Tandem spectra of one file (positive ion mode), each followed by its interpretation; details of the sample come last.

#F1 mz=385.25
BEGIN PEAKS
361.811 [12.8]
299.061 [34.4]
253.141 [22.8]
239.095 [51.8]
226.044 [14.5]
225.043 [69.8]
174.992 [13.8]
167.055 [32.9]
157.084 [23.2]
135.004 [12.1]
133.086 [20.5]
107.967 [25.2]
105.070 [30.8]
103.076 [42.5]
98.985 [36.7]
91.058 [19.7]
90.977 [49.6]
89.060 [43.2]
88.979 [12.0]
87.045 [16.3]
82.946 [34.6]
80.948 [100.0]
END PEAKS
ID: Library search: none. Formula: undetermined. Fragments with one fitting formula: 105.070 C8H9+, 103.076 C5H11O2+, 89.060 C4H9O2+, 87.045 C4H7O2+. Possible markers: 89.060 (polyethylene glycol unit). Retention 2.7 min.

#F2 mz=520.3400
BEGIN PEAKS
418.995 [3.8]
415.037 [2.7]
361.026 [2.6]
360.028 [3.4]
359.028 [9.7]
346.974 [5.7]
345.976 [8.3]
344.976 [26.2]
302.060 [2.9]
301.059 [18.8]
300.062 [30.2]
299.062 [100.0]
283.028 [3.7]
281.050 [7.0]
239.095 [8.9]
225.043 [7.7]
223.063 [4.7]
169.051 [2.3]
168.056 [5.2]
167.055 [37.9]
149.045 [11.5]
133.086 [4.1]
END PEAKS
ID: Reads as siloxane background ion. (p = 0.95). Retention 2.7 min.

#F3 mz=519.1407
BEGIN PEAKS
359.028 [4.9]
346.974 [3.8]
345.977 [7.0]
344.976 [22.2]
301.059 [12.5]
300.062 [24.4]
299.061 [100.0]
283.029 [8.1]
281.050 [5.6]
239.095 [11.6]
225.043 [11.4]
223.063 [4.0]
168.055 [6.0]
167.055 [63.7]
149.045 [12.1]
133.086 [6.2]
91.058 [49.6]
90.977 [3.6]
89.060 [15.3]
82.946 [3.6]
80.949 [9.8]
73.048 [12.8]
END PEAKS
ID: Reads as siloxane background ion. (p = 0.95). Retention 2.7 min.

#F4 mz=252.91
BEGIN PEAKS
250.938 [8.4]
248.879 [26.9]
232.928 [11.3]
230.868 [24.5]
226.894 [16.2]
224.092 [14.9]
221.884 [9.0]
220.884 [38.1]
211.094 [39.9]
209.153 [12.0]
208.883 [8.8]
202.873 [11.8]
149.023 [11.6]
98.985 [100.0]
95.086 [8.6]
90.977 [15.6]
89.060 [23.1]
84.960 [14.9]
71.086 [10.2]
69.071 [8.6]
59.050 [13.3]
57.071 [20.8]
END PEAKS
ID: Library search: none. Formula: undetermined. Retention 2.8 min.

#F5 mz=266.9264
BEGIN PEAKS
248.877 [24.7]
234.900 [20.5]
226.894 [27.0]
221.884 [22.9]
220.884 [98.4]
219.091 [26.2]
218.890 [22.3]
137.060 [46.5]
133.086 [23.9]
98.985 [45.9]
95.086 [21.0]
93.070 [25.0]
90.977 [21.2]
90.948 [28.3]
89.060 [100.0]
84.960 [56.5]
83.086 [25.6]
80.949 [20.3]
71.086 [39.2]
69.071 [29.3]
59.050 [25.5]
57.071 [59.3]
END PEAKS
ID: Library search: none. Formula: undetermined. Fragments with one fitting formula: 59.050 C3H7O+. Retention 2.8 min.

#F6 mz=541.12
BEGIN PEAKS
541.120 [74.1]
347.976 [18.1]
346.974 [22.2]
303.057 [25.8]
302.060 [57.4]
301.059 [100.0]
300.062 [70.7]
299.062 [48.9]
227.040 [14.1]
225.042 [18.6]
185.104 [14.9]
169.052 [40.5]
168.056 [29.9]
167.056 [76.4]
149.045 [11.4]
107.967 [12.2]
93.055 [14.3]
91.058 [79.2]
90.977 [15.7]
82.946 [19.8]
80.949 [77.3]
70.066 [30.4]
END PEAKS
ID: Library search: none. Formula: undetermined. Fragments with one fitting formula: 93.055 C3H9O3+, 70.066 C4H8N+. Possible markers: 70.066 (proline immonium). Retention 2.8 min.

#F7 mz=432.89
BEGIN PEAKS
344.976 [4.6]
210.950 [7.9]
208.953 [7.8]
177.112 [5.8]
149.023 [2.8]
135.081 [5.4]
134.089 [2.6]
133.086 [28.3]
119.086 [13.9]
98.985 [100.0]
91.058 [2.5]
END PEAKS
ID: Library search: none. Formula: undetermined. Fragments with one fitting formula: 135.081 C9H11O+, 119.086 C9H11+. Retention 2.8 min.

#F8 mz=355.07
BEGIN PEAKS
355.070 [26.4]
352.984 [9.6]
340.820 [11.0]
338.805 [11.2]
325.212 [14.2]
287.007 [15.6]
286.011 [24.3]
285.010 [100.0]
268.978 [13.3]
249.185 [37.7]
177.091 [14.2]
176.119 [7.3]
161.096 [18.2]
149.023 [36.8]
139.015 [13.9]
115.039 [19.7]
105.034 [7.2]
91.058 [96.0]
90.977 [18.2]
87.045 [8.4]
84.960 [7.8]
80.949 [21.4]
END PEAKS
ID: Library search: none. Formula: undetermined. Fragments with one fitting formula: 115.039 C5H7O3+, 87.045 C4H7O2+. Retention 2.8 min.

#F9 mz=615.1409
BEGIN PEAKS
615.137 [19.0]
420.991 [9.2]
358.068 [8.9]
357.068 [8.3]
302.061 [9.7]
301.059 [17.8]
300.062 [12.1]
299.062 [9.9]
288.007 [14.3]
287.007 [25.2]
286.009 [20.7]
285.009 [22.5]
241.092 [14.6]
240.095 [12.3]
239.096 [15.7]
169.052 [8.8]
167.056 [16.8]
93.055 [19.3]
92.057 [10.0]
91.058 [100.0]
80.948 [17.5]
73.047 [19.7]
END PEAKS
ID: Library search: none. Formula: undetermined. Fragments with one fitting formula: 93.055 C3H9O3+. Retention 2.8 min.

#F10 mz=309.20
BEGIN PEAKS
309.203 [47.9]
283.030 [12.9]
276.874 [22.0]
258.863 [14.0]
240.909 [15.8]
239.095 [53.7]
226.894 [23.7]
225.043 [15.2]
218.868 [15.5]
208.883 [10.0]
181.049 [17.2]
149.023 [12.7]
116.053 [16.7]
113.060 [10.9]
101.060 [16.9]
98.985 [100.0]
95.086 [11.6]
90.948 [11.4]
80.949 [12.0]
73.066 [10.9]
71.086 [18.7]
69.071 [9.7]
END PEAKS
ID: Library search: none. Formula: undetermined. Fragments with one fitting formula: 101.060 C5H9O2+, 95.086 C7H11+, 73.066 C4H9O+, 71.086 C5H11+, 69.071 C5H9+. Retention 2.9 min.

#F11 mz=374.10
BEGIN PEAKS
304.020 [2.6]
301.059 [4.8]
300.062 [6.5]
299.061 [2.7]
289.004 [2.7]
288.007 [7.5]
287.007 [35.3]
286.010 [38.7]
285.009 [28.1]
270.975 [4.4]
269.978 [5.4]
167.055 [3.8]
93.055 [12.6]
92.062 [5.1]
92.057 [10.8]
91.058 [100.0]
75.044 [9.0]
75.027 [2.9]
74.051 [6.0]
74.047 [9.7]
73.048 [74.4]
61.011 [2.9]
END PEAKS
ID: Reads as metal adduct ion. (p = 0.53). Retention 2.9 min.

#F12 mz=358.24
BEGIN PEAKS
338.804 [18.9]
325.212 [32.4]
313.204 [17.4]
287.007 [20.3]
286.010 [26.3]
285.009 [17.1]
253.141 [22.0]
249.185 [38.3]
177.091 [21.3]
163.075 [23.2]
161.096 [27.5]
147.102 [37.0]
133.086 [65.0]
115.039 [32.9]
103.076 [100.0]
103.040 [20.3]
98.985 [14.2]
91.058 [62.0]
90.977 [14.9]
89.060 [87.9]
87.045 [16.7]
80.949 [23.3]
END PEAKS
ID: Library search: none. Formula: undetermined. Fragments with one fitting formula: 115.039 C5H7O3+, 103.076 C5H11O2+, 103.040 C4H7O3+, 89.060 C4H9O2+, 87.045 C4H7O2+. Possible markers: 89.060 (polyethylene glycol unit). Retention 2.9 min.

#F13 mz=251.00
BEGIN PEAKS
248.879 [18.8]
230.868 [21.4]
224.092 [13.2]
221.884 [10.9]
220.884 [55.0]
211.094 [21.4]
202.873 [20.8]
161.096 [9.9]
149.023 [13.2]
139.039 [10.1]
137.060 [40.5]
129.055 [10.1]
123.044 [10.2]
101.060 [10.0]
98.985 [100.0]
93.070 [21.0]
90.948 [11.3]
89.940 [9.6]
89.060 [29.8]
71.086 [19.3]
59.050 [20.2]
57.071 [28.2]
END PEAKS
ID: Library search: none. Formula: undetermined. Retention 2.9 min.

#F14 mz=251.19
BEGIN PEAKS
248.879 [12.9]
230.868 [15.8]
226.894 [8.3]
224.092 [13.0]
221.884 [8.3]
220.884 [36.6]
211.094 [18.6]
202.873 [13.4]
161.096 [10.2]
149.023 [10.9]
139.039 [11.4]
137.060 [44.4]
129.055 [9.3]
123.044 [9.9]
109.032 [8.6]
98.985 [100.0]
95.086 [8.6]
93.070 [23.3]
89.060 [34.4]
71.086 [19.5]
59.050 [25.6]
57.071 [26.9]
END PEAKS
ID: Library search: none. Formula: undetermined. Fragments with one fitting formula: 71.086 C5H11+, 59.050 C3H7O+. Retention 2.9 min.

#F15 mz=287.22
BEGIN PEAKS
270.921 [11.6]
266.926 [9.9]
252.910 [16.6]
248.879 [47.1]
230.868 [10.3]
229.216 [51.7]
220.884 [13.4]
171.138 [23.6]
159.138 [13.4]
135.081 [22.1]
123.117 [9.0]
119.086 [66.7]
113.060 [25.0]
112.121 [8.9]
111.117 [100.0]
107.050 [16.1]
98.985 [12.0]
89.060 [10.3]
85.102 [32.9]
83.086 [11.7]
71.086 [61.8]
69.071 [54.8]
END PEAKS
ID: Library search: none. Formula: undetermined. Fragments with one fitting formula: 85.102 C6H13+, 83.086 C6H11+, 71.086 C5H11+, 69.071 C5H9+. Retention 2.9 min.

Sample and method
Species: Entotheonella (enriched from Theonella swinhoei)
Mass spectrometer: Q Exactive
Study design: Extracts of the marine sponge Theonella swinhoei (yellow chemotype) were compared with extracts of Entotheonella-enriched cell fractions obtained by differential centrifugation. The aim was to show which sponge natural products are associated with the Entotheonella symbiont.
Title: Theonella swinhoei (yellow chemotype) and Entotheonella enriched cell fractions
